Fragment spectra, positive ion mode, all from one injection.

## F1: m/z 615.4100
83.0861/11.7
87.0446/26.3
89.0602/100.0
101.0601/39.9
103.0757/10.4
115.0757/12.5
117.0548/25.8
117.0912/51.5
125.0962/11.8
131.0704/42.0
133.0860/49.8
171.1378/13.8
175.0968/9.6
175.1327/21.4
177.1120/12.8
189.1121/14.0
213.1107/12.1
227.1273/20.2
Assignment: Candidate ion formulas, none certain: C33H59O10+, score 0.72. If right, neutral C33H58O10, [M+H]+. If C33H59O10+: fragment formulas: 227.1273 C12H19O4+, 189.1121 C9H17O4+, 175.1327 C9H19O3+, 175.0968 C8H15O4+, 171.1378 C10H19O2+, 131.0704 C6H11O3+, 125.0962 C8H13O+, 117.0912 C6H13O2+, 117.0548 C5H9O3+, 115.0757 C6H11O2+, 103.0757 C5H11O2+, 101.0601 C5H9O2+, 89.0602 C4H9O2+, 87.0446 C4H7O2+, 83.0861 C6H11+. Observed at 264 s.

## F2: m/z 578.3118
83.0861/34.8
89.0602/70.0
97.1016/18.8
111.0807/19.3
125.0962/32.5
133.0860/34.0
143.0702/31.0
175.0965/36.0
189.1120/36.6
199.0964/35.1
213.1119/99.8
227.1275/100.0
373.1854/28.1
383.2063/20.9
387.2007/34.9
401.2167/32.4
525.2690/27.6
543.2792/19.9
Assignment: By mass alone: 125.0962 C8H13O+, 111.0807 C7H11O+, 97.1016 C7H13+, 89.0602 C4H9O2+, 83.0861 C6H11+. Commonly read as 89.0602 (polyethylene glycol unit), though other structures fit. Candidate ion formulas, none certain: C31H48NO7S+, score 0.14. Observed at 265 s.

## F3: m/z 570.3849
83.0861/4.4 C6H11+
87.0446/8.0 C4H7O2+
89.0602/28.7 C4H9O2+
97.0652/6.3 C6H9O+
101.0601/11.4 C5H9O2+
101.0965/3.6
103.0757/14.7 C5H11O2+
115.0756/18.4 C6H11O2+
117.0912/14.8 C6H13O2+
125.0962/4.0 C8H13O+
131.0704/100.0 C6H11O3+
132.0737/6.7
133.0859/14.2
171.1379/4.3 C10H19O2+
175.1328/4.8 C9H19O3+
177.1121/4.5
187.0965/5.4 C9H15O4+
189.1120/9.3 C9H17O4+
Assignment: Ion formula probably C27H56NO11+. Estimated probability 0.64. Observed at 265 s.

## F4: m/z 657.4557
83.0860/13.2 C6H11+
87.0446/26.5 C4H7O2+
89.0602/100.0
101.0601/15.6 C5H9O2+
101.0964/11.8 C6H13O+
115.0756/14.6 C6H11O2+
117.0912/81.8 C6H13O2+
125.0961/10.5 C8H13O+
131.0704/16.1 C6H11O3+
133.0859/43.0
143.1177/18.8
171.1378/10.4 C10H19O2+
175.1327/30.6 C9H19O3+
177.1120/15.4
189.1120/11.5 C9H17O4+
216.1228/70.7
227.1270/14.3 C12H19O4+
233.1746/10.8 C12H25O4+
Assignment: Ion formula probably C34H66NaO10+. The call may need more than this one scan. Estimated probability 0.65. Observed at 265 s.
Possible structures for C34H66O10 [M+Na]+ (probability): CCCCCCCCCCCCCCCCCC(=O)OCCOCCOCCOCCOCCOCCOCCOC(C)=O, p=0.35; other, p=0.65

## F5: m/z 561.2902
83.0861/36.3 C6H11+
89.0602/51.4 C4H9O2+
97.1016/23.2 C7H13+
111.0807/17.2 C7H11O+
125.0962/39.1 C8H13O+
133.0860/24.0
143.0702/26.7 C7H11O3+
175.0964/29.4 C8H15O4+
189.1119/39.2 C9H17O4+
199.0963/26.0 C10H15O4+
213.1119/66.9 C11H17O4+
227.1275/100.0 C12H19O4+
245.1382/15.0 C12H21O5+
373.1853/22.7 C18H29O8+ loss of C9H16O4
383.2059/16.2 C20H31O7+ loss of C7H14O5
387.2007/18.6 C19H31O8+ loss of C8H14O4
401.2168/19.3 C20H33O8+ loss of C7H12O4
525.2688/15.8 C27H41O10+ loss of 2 H2O
Assignment: Ion formula probably C27H45O12+. Observed at 266 s.

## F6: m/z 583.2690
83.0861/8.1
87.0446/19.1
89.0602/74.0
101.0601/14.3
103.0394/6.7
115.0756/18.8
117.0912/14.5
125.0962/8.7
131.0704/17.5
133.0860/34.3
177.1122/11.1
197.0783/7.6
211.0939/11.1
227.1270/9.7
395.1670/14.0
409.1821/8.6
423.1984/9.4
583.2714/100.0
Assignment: By mass alone: 131.0704 C6H11O3+, 125.0962 C8H13O+, 117.0912 C6H13O2+, 115.0756 C6H11O2+, 103.0394 C4H7O3+, 101.0601 C5H9O2+, 89.0602 C4H9O2+, 87.0446 C4H7O2+, 83.0861 C6H11+. Commonly read as 89.0602 (polyethylene glycol unit), though other structures fit. Candidate ion formulas, none certain: C31H44NaO7S+, score 0.20. Observed at 266 s.

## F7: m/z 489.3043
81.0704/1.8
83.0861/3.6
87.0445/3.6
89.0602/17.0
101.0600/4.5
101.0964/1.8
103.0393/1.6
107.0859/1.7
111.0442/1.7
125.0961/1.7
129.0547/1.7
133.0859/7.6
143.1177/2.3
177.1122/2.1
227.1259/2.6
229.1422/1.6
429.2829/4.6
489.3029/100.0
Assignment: Precursor loses C2H4O2 to 429.2829. By mass alone: 129.0547 C6H9O3+, 111.0442 C6H7O2+, 107.0859 C8H11+, 103.0393 C4H7O3+, 101.0964 C6H13O+, 101.0600 C5H9O2+, 89.0602 C4H9O2+, 87.0445 C4H7O2+, 83.0861 C6H11+, 81.0704 C6H9+. Commonly read as 89.0602 (polyethylene glycol unit), though other structures fit. Observed at 266 s.

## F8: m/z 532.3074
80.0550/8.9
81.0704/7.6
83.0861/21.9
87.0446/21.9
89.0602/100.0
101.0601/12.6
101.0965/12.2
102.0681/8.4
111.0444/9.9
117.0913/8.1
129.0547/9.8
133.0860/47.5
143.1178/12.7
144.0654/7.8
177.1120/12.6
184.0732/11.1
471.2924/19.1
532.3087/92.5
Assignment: By mass alone: 144.0654 C6H10NO3+, 129.0547 C6H9O3+, 117.0913 C6H13O2+, 111.0444 C6H7O2+, 101.0965 C6H13O+, 101.0601 C5H9O2+, 89.0602 C4H9O2+, 87.0446 C4H7O2+, 83.0861 C6H11+, 81.0704 C6H9+. Commonly read as 89.0602 (polyethylene glycol unit), though other structures fit. Observed at 267 s.

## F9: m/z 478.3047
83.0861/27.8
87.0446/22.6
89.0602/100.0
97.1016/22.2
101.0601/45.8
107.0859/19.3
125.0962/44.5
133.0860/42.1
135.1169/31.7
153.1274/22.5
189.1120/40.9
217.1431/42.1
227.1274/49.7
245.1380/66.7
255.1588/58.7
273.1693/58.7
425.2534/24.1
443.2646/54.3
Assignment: By mass alone: 135.1169 C10H15+, 125.0962 C8H13O+, 107.0859 C8H11+, 101.0601 C5H9O2+, 97.1016 C7H13+, 89.0602 C4H9O2+, 87.0446 C4H7O2+, 83.0861 C6H11+. Commonly read as 89.0602 (polyethylene glycol unit), though other structures fit. Observed at 267 s.

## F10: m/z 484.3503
81.0704/4.6 C6H9+
83.0861/5.3 C6H11+
87.0446/7.7 C4H7O2+
89.0602/44.0 C4H9O2+
95.0860/4.0 C7H11+
101.0601/100.0 C5H9O2+
101.0965/4.3 C6H13O+
102.0629/5.9
115.0755/3.2
117.0912/9.8 C6H13O2+
125.0961/3.6
131.0705/3.3
133.0860/19.7
137.1324/3.4
143.1178/5.7
159.1014/3.1
175.1328/3.1
177.1121/7.4
Assignment: Ion formula probably C23H50NO9+. A better scan would help confirm this. Estimated probability 0.70. Observed at 268 s.

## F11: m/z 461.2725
83.0861/71.8 C6H11+
89.0602/100.0 C4H9O2+
97.1015/39.6 C7H13+
101.0601/43.4 C5H9O2+
111.0443/58.1 C6H7O2+
125.0962/66.1 C8H13O+
129.0548/48.9 C6H9O3+
133.0861/44.5
135.1168/48.6 C10H15+
147.0651/39.2 C6H11O4+
189.1119/61.3 C9H17O4+
215.1307/40.8
217.1432/50.0 C11H21O4+
227.1274/70.2 C12H19O4+
245.1379/65.3 C12H21O5+
255.1588/70.3 C14H23O4+
273.1693/48.6 C14H25O5+ loss of C9H16O4
443.2639/60.4 C23H39O8+ loss of H2O
Assignment: Ion formula probably C23H41O9+. Observed at 268 s.

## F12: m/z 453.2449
81.0704/31.4 C6H9+
83.0860/38.1 C6H11+
87.0446/22.5 C4H7O2+
89.0602/71.5 C4H9O2+
93.0703/22.6 C7H9+
95.0860/29.6 C7H11+
97.1016/28.7 C7H13+
101.0601/23.6 C5H9O2+
107.0857/25.2 C8H11+
109.1014/21.2 C8H13+
121.1014/19.6 C9H13+
125.0961/28.9 C8H13O+
133.0859/38.6
135.1168/28.0 C10H15+
152.1436/17.2
163.1117/36.5 C11H15O+
227.1273/71.3 C12H19O4+
453.2466/100.0 precursor
Assignment: Ion formula probably C22H38NaO8+. Another ion of the same compound would help confirm this. Estimated probability 0.80. Observed at 268 s.

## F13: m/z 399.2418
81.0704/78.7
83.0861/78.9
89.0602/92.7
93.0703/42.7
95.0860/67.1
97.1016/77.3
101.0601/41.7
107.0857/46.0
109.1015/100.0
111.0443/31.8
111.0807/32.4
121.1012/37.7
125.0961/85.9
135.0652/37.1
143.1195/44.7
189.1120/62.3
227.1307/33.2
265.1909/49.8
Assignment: By mass alone: 121.1012 C9H13+, 111.0807 C7H11O+, 111.0443 C6H7O2+, 109.1015 C8H13+, 107.0857 C8H11+, 101.0601 C5H9O2+, 97.1016 C7H13+, 95.0860 C7H11+, 93.0703 C7H9+, 89.0602 C4H9O2+, 83.0861 C6H11+, 81.0704 C6H9+. Commonly read as 89.0602 (polyethylene glycol unit), though other structures fit. Observed at 269 s.

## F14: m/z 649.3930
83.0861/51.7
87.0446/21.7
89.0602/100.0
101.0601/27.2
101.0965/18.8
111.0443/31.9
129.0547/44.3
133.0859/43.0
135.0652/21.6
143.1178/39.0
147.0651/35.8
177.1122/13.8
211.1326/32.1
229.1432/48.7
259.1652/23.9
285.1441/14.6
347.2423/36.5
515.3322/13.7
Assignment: By mass alone: 129.0547 C6H9O3+, 111.0443 C6H7O2+, 101.0965 C6H13O+, 101.0601 C5H9O2+, 89.0602 C4H9O2+, 87.0446 C4H7O2+, 83.0861 C6H11+. Commonly read as 89.0602 (polyethylene glycol unit), though other structures fit. Observed at 269 s.

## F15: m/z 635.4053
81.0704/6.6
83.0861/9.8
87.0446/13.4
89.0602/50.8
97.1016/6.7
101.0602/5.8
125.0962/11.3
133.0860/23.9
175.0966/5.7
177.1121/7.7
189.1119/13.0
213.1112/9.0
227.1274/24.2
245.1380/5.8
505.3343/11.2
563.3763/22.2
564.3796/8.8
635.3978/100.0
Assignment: By mass alone: 125.0962 C8H13O+, 101.0602 C5H9O2+, 97.1016 C7H13+, 89.0602 C4H9O2+, 87.0446 C4H7O2+, 83.0861 C6H11+, 81.0704 C6H9+. Commonly read as 89.0602 (polyethylene glycol unit), though other structures fit. Observed at 269 s.

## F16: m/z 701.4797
83.0861/15.7 C6H11+
87.0446/27.2 C4H7O2+
89.0602/100.0 C4H9O2+
101.0601/19.8 C5H9O2+
101.0964/12.1 C6H13O+
103.0394/11.0 C4H7O3+
103.0757/9.6 C5H11O2+
115.0756/16.6 C6H11O2+
117.0912/61.1 C6H13O2+
125.0962/12.1 C8H13O+
131.0704/28.6 C6H11O3+
133.0860/44.7
143.1195/10.0
175.1329/22.5 C9H19O3+
177.1119/14.4
189.1122/13.9 C9H17O4+
202.1072/36.9 C9H16NO4+
227.1272/20.6 C12H19O4+
Assignment: Ion formula probably C33H69N2O13+. Another ion of the same compound would help confirm this. Estimated probability 0.76. Observed at 270 s.

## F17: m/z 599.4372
87.0446/3.1
89.0602/9.7 C4H9O2+
97.0652/2.7
99.0809/5.4 C6H11O+
101.0964/5.4 C6H13O+
115.0756/13.6 C6H11O2+
117.0912/100.0 C6H13O2+
118.0945/7.5
133.0860/5.0
175.1328/29.9 C9H19O3+
176.1362/3.5
227.1276/2.8
233.1745/7.7 C12H25O4+
447.3461/2.4
Assignment: [M+H]+ of C30H62O11; best candidate, uncertain: PPG (10), CC(O)COC(C)COC(C)COC(C)COC(C)COC(C)COC(C)COC(C)COC(C)COC(C)CO. Class: Organooxygen compounds. Estimated probability 0.50. Observed at 271 s.
Possible structures for C30H62O11 [M+H]+ (probability): PPG (10), CC(O)COC(C)COC(C)COC(C)COC(C)COC(C)COC(C)COC(C)COC(C)COC(C)CO, p=0.50; CC(O)COC(C)COC(C)COC(C)COC(C)COCC(C)OCC(C)OCC(C)OCC(C)OCC(C)O, p=0.09; other, p=0.41

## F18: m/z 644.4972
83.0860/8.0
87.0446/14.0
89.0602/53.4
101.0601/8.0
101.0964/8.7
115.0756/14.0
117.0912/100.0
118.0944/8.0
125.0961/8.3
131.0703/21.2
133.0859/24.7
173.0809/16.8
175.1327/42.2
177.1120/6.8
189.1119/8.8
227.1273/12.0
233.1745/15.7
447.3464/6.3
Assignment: By mass alone: 117.0912 C6H13O2+, 115.0756 C6H11O2+, 101.0964 C6H13O+, 101.0601 C5H9O2+, 89.0602 C4H9O2+, 87.0446 C4H7O2+, 83.0860 C6H11+. Commonly read as 89.0602 (polyethylene glycol unit), though other structures fit. Observed at 271 s.

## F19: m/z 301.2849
240.2318/100.0 C15H30NO+ loss of C2H7NO
241.2351/20.5
301.2845/11.6 precursor
Assignment: Likely lauramidopropyl dimethylamine oxide, CCCCCCCCCCCC(=O)NCCC[N+](C)(C)[O-] or a close isomer (C17H36N2O2, [M+H]+). Class: Fatty Acyls. Estimated probability 0.76. Observed at 271 s.
Possible structures for C17H36N2O2 [M+H]+ (probability): lauramidopropyl dimethylamine oxide, CCCCCCCCCCCC(=O)NCCC[N+](C)(C)[O-], p=0.76; other, p=0.24

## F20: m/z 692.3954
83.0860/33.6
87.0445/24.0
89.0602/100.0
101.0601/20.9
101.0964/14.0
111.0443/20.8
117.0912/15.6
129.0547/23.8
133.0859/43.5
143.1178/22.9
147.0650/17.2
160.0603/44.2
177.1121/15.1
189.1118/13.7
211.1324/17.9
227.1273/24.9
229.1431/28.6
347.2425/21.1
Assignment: By mass alone: 129.0547 C6H9O3+, 117.0912 C6H13O2+, 111.0443 C6H7O2+, 101.0964 C6H13O+, 101.0601 C5H9O2+, 89.0602 C4H9O2+, 87.0445 C4H7O2+, 83.0860 C6H11+. Commonly read as 89.0602 (polyethylene glycol unit), though other structures fit. Observed at 272 s.

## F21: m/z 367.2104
79.0548/18.1 C6H7+
81.0704/33.3 C6H9+
83.0861/100.0 C6H11+
89.0602/37.7 C4H9O2+
93.0703/23.4 C7H9+
95.0860/38.8 C7H11+
101.0964/28.4 C6H13O+
105.0703/21.3 C8H9+
107.0859/24.6 C8H11+
109.1014/25.7 C8H13+
121.1013/24.6 C9H13+
133.0859/17.6
133.1012/17.2
149.0233/73.6 C8H5O3+
167.0338/21.3 C8H7O4+
277.2157/21.9 C18H29O2+ loss of C2H2O4
333.2054/26.3
367.2152/19.4 precursor
Assignment: Ion C20H31O6+, likely [M+H]+ of C20H30O6; structure open. A better scan would help confirm this. Estimated probability 0.84. Observed at 273 s.
Possible structures for C20H30O6 [M+H]+ (probability): bis(6-hydroxyhexyl) benzene-1,3-dicarboxylate, O=C(OCCCCCCO)c1cccc(C(=O)OCCCCCCO)c1, p=0.11; bis(6-hydroxyhexyl) benzene-1,4-dicarboxylate, O=C(OCCCCCCO)c1ccc(C(=O)OCCCCCCO)cc1, p=0.06; other, p=0.83

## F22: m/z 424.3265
81.0704/11.3 C6H9+
83.0861/2.9
87.0447/3.3
89.0602/4.1 C4H9O2+
97.0652/6.8 C6H9O+
99.0808/42.3 C6H11O+
100.0841/3.5
101.0965/10.8 C6H13O+
115.0756/32.3 C6H11O2+
117.0912/19.6 C6H13O2+
157.1223/100.0 C9H17O2+
158.1256/12.5
171.1379/4.5 C10H19O2+
175.1327/9.0 C9H19O3+
215.1638/9.2 C12H23O3+
233.1741/3.2
407.2999/9.8 C21H43O7+ loss of NH3
408.3028/3.7
Assignment: [M+NH4]+ of C21H42O7; best candidate, uncertain: C=CCOCC(C)OCC(C)OCC(C)OCC(C)OCC(C)OCC(C)O. Class: Organooxygen compounds. Estimated probability 0.62. Observed at 273 s.
Possible structures for C21H42O7 [M+NH4]+ (probability): C=CCOCC(C)OCC(C)OCC(C)OCC(C)OCC(C)OCC(C)O, p=0.62; other, p=0.38

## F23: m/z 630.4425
89.0602/6.6 C4H9O2+
103.0757/13.4 C5H11O2+
115.0756/3.0
117.0912/16.9 C6H13O2+
131.0703/100.0 C6H11O3+
132.0736/7.3
133.0858/3.3
175.1328/6.7 C9H19O3+
189.1120/6.7 C9H17O4+
233.1743/2.1
247.1536/2.6
Assignment: Ion formula probably C30H64NO12+. A better scan would help confirm this. Estimated probability 0.72. Observed at 273 s.

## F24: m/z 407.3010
81.0704/22.5 C6H9+
83.0861/46.8 C6H11+
84.0894/4.0
87.0446/3.5
89.0602/4.1 C4H9O2+
97.0652/12.4 C6H9O+
99.0808/46.4 C6H11O+
100.0842/3.5
101.0601/4.5 C5H9O2+
101.0964/36.5 C6H13O+
115.0756/55.1 C6H11O2+
116.0789/3.4
117.0912/21.3 C6H13O2+
157.1222/100.0 C9H17O2+
158.1255/11.3
163.0966/5.2 C7H15O4+
171.1378/7.7 C10H19O2+
175.1327/3.9
Assignment: Ion formula probably C21H43O7+. Another ion of the same compound would help confirm this. Estimated probability 0.58. Observed at 273 s.

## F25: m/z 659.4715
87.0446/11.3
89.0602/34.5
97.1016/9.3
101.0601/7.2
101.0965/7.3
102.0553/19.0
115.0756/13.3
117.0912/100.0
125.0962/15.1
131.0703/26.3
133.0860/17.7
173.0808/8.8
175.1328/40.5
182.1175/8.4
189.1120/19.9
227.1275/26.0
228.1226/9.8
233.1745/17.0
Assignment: By mass alone: 131.0703 C6H11O3+, 125.0962 C8H13O+, 117.0912 C6H13O2+, 115.0756 C6H11O2+, 102.0553 C4H8NO2+, 101.0965 C6H13O+, 101.0601 C5H9O2+, 97.1016 C7H13+, 89.0602 C4H9O2+, 87.0446 C4H7O2+. Commonly read as 89.0602 (polyethylene glycol unit), though other structures fit. Observed at 273 s.

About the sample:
Listed for the study as a whole: Homo sapiens, environmental samples
Instrument: Orbitrap (Q-Exactive)
Study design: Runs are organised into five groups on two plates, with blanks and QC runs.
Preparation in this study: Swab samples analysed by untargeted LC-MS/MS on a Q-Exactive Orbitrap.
Sample metadata: material: swab
Accession: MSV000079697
